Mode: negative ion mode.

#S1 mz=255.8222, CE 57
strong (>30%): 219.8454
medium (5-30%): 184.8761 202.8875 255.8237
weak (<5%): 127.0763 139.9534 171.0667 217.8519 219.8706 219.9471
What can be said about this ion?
Reads as inorganic or metal-containing ion. Estimated probability 0.80. tR 4.7 min.

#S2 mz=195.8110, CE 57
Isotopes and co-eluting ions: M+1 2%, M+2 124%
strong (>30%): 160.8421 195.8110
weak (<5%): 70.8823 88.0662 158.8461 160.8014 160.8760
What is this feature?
Reads as inorganic or metal-containing ion. This scan alone may not settle the call. Estimated probability 0.78. tR 4.7 min.

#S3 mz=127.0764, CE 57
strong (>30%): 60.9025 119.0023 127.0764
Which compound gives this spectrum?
Best ion formula, uncertain: C7H11O2-. This scan alone may not settle the call. The spectrum may be mixed. tR 4.7 min.

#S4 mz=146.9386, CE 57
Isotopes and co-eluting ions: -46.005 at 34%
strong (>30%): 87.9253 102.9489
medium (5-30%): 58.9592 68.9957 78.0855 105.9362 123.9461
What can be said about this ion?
Probably not a sample metabolite as such: iron adduct ion, FeC2H3O4-. Estimated probability 0.96. tR 4.8 min.

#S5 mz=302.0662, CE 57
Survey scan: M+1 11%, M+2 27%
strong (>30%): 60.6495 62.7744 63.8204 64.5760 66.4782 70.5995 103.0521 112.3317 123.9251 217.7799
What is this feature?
Best ion formula, uncertain: C10H13ClN5O4-. This ion alone may not settle the call. Much of the strong signal is not assigned to this ion. tR 4.8 min.

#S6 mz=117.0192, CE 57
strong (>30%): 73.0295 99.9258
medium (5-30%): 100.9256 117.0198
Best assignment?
Likely formula C4H6O4 ([M-H]-, ion C4H5O4-). The spectrum may be mixed. tR 4.8 min.

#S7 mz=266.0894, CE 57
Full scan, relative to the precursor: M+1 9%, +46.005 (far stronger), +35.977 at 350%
strong (>30%): 134.0471 [C5H4N5- deprotonated adenine]
medium (5-30%): 92.0253 [C4H2N3-] 107.0362 [C4H3N4-] 266.0894 [C10H12N5O4- (precursor)]
weak (<5%): 65.0144 134.0149 134.0728
Best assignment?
[M-H]- of C10H13N5O4, probably Adenosine, Nc1ncnc2c1ncn2C1OC(CO)C(O)C1O. Estimated probability 0.78. tR 4.9 min.
Structure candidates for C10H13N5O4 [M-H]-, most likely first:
- Adenosine, Nc1ncnc2c1ncn2C1OC(CO)C(O)C1O 78%
- not listed 22%

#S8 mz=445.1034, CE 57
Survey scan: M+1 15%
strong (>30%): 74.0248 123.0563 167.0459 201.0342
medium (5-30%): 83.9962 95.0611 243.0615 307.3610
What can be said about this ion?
Tentative formulas, best first: C16H21N4O9S- (94% of fragment height). Top candidate: [M-H]- of C16H22N4O9S. Assuming C16H21N4O9S-: fragments: 243.0615 C9H11N2O6-, 167.0459 C7H7N2O3-, 123.0563 C6H7N2O-, 95.0611 C5H7N2-, 74.0248 C2H4NO2-. tR 4.9 min.

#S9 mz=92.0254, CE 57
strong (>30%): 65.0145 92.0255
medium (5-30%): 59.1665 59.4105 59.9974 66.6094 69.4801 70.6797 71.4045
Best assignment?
The ion is C4H2N3-. This scan alone may not settle the call. tR 4.9 min.

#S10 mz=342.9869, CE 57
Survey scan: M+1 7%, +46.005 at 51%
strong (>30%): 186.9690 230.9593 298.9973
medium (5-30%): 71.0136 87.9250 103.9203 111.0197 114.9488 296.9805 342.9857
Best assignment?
Reads as inorganic or metal-containing ion. Estimated probability 0.80. tR 4.9 min.

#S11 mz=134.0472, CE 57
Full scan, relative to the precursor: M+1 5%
strong (>30%): 92.0254 [C4H2N3- (loss of CH2N2)] 134.0471 [C5H4N5- (precursor)]
medium (5-30%): 65.0145 [C3HN2- (loss of C2H3N3)] 66.0097 107.0364 [C4H3N4- (loss of HCN)]
weak (<5%): 106.0285
What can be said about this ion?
The ion is C5H4N5-. This scan alone may not settle the call. Estimated probability 0.98. tR 4.9 min.

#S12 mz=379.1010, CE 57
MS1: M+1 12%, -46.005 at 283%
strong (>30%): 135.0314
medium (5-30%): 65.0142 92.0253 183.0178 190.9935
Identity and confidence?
Not annotated. tR 4.9 min.

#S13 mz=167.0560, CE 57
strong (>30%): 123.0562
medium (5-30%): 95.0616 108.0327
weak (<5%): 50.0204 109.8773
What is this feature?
No annotation. tR 4.9 min.

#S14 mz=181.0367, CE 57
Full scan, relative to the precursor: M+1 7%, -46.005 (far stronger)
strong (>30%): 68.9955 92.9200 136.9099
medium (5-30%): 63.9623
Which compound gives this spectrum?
Reads as inorganic or metal-containing ion. Estimated probability 0.80. tR 4.9 min.

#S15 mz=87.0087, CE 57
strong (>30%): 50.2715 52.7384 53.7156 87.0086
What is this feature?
Best ion formula, uncertain: C3H3O3-. May be an in-source fragment. Much of the strong signal is not assigned to this ion. tR 5.0 min.

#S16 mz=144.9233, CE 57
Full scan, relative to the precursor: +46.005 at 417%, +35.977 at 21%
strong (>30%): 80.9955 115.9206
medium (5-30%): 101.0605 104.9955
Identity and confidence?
Reads as inorganic or metal-containing ion. This scan alone may not settle the call. Estimated probability 0.78. tR 5.0 min.

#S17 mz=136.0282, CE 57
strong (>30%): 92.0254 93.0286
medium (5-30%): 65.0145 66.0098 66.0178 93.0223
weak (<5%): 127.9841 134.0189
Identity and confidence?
No annotation. The spectrum may be mixed. tR 5.0 min.

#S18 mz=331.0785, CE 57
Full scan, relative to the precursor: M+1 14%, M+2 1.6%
strong (>30%): 87.0088 [C3H3O3-]
medium (5-30%): 243.0626 [C9H11N2O6- (loss of C3H4O3)]
Identity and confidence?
Best ion formula, uncertain: C12H15N2O9-. Estimated probability 0.67. tR 5.0 min.

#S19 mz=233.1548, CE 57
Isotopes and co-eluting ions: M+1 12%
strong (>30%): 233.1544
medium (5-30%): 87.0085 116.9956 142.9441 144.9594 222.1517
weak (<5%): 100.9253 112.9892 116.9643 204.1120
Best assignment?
Best ion formula, uncertain: C15H21O2-. tR 5.0 min.

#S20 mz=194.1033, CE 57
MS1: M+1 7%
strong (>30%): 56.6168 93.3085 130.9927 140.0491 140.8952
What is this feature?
The ion is C7H16NO5-. Much of the strong signal is not assigned to this ion. tR 5.1 min.

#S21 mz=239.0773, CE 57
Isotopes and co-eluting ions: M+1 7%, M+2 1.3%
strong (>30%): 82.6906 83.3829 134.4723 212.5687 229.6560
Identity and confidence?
Best ion formula, uncertain: C8H15O8-. This scan alone may not settle the call. Much of the strong signal is not assigned to this ion. tR 5.1 min.

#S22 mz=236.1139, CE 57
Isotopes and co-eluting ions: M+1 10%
strong (>30%): 87.0088 [C3H3O3-]
medium (5-30%): 58.9656 64.2192 69.6111 102.9482 112.7010 135.6157 179.4165 187.6010
Which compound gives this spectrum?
The ion is C9H18NO6-. Estimated probability 0.93. tR 5.1 min.

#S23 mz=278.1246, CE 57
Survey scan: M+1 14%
strong (>30%): 87.0088 [C3H3O3-]
medium (5-30%): 52.3302 63.2619 77.5117 79.5590 238.1760
weak (<5%): 52.0000
Which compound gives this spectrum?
The ion is C11H20NO7-. Estimated probability 0.94. tR 5.1 min.

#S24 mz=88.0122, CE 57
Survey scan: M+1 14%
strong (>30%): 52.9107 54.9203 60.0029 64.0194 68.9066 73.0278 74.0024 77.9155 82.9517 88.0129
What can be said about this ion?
The ion is C3H3O3-. The selected precursor is its M+1 isotope peak. tR 5.1 min.

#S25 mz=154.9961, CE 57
strong (>30%): 87.0088 [C3H3O3- (loss of CHNaO2)]
medium (5-30%): 83.4723
What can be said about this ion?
Likely formula C3H4O3 ([M-H+HCOONa]-, ion C4H4NaO5-). This ion alone may not settle the call. Estimated probability 0.76. tR 5.1 min.

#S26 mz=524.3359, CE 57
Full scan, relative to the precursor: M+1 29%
strong (>30%): 78.9591 [O3P-] 464.3141 [C23H47NO6P- (loss of C2H4O2)]
medium (5-30%): 66.9380 104.0553 239.2383 [C16H31O-] 272.2780 392.7740 424.6967 513.2272
What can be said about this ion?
Likely formula C24H50NO6P ([M+HCOO]-, ion C25H51NO8P-). Likely class: Glycerophospholipids. Estimated probability 0.97. tR 5.2 min.

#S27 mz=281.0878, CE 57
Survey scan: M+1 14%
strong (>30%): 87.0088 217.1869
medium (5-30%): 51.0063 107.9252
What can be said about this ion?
Best ion formula, uncertain: C10H17O9-. Much of the strong signal is not assigned to this ion. tR 5.2 min.

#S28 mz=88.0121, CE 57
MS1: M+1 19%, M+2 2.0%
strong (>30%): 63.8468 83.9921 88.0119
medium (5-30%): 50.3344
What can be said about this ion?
The ion is C3H3O3-. The selected precursor is its M+1 isotope peak. tR 5.3 min.

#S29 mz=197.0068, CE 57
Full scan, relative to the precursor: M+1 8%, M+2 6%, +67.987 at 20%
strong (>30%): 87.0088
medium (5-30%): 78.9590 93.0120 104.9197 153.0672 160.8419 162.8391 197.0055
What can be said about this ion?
No annotation. tR 5.3 min.

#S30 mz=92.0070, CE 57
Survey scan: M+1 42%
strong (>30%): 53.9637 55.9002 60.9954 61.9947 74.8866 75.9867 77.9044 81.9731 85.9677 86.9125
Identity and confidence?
Reads as inorganic or metal-containing ion. Estimated probability 0.65. tR 5.3 min.

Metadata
Species: Homo sapiens
MS platform: Thermo Q Exactive HF hybrid Orbitrap
Material: A549 cells
Strain: A549
Time: 4 days
Treatment: mock infection (DMEM only)
Sample: genotype: Human
Project: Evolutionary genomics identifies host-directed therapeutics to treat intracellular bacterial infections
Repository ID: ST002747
